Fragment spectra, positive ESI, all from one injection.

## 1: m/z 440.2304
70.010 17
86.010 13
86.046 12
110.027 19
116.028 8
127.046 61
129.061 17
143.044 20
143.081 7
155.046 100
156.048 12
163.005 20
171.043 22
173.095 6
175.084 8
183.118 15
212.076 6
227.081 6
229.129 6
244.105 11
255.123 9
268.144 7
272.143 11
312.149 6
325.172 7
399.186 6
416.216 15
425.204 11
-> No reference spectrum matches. Formula: undetermined. Small ions: 143.081 C6H11N2O2+, 143.044 C5H7N2O3+. RT 2.0 min.

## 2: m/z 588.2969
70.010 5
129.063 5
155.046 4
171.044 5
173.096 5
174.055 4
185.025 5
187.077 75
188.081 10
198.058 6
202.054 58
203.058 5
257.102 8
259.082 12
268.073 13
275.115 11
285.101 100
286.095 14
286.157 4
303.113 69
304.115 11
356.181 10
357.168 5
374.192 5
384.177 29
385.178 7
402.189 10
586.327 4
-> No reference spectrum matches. Tentative formulas, best first: C30H47NNaO7S+ (score 0.09, explains 100%). RT 0.9 min.

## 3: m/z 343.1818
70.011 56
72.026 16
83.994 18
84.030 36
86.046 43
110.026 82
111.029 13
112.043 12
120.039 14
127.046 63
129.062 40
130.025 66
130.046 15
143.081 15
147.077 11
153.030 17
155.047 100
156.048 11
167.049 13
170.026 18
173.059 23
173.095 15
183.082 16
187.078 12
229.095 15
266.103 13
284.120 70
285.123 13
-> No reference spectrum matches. Formula: undetermined. Small ions: 143.081 C6H11N2O2+. RT 1.1 min.

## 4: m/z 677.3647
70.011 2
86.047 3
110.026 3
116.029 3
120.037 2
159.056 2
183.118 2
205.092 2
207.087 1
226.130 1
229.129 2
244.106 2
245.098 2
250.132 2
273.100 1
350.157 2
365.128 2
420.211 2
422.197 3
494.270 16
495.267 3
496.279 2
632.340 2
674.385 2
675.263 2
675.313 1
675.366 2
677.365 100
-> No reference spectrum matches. Formula: undetermined. Mass differences fit CH3NO to 632.340. RT 4.0 min.

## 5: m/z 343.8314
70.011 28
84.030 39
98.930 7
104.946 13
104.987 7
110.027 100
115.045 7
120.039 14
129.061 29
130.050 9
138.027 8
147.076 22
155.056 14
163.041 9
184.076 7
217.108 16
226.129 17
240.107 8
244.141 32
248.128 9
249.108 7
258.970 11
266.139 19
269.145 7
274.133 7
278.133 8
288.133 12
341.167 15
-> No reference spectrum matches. Formula: undetermined. Small ions: 130.050 C5H8NO3+. RT 9.9 min.

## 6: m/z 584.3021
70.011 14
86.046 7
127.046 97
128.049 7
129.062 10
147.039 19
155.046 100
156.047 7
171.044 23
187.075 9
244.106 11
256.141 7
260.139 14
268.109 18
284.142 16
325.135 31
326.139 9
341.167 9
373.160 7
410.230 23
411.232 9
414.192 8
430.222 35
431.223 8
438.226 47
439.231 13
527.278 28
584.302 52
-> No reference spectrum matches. Tentative formulas, best first: C28H46N3O8S+ (score 0.25, explains 93%). RT 1.5 min.

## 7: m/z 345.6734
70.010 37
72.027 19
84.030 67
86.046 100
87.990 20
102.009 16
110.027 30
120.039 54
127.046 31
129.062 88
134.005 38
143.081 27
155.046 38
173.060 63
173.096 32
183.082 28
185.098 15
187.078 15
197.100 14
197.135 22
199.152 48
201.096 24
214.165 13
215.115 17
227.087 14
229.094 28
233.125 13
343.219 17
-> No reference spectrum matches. Formula: undetermined. Small ions: 143.081 C6H11N2O2+. RT 1.3 min.

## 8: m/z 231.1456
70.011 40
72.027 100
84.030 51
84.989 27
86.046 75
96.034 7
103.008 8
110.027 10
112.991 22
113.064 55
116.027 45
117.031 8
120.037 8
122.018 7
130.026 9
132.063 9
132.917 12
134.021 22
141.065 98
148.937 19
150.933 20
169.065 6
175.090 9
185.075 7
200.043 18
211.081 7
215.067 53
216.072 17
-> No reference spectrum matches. Formula: undetermined. RT 1.2 min.

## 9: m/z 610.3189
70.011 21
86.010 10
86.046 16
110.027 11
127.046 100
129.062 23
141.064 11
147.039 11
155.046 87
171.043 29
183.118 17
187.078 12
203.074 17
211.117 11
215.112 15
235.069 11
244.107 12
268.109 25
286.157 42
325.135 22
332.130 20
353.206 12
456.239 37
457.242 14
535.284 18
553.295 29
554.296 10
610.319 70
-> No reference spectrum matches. Formula: undetermined. Mass differences fit C2H5NO2 to 535.284. RT 2.4 min.

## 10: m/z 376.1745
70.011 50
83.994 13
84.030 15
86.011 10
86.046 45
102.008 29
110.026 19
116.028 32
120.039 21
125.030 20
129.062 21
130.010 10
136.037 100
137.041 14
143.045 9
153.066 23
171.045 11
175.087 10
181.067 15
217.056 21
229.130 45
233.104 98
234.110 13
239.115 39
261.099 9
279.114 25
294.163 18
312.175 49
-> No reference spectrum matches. Formula: undetermined. Small ions: 143.045 C5H7N2O3+. RT 1.1 min.

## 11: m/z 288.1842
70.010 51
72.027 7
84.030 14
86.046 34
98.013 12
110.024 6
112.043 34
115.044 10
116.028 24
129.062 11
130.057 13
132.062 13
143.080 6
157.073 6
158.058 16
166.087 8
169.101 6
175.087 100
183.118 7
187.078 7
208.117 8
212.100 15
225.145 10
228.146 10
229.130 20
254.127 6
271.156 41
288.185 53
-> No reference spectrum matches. Formula: undetermined. Mass differences fit NH3 to 271.156. RT 0.4 min.

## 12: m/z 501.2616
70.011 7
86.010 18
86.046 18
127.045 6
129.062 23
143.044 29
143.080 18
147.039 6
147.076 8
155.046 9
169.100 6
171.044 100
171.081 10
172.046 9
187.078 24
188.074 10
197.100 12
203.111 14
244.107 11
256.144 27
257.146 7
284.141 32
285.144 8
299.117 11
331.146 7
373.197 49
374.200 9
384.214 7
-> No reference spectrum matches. Formula: undetermined. Small ions: 147.076 C5H11N2O3+, 143.044 C5H7N2O3+. RT 1.1 min.

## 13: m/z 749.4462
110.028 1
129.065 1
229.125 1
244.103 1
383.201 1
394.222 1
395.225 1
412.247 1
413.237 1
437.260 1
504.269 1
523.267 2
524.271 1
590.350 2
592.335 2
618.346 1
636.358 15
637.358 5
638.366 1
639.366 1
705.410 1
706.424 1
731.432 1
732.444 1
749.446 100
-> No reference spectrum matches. Formula: undetermined. RT 4.3 min.

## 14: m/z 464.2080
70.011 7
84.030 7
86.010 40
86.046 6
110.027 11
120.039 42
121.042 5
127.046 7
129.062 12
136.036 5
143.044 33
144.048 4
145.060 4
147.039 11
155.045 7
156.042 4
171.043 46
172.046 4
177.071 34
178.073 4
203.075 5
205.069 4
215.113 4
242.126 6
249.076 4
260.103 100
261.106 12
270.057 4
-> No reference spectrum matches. Formula: undetermined. Small ions: 155.045 C6H7N2O3+, 143.044 C5H7N2O3+. RT 2.3 min.

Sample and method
MS platform: impact HD
Time: 48 h
Treatment: coffee extract
Extract: 50% methanol-water
Medium: diluted BHI
Setting: anaerobic
Run type: medium control
Title: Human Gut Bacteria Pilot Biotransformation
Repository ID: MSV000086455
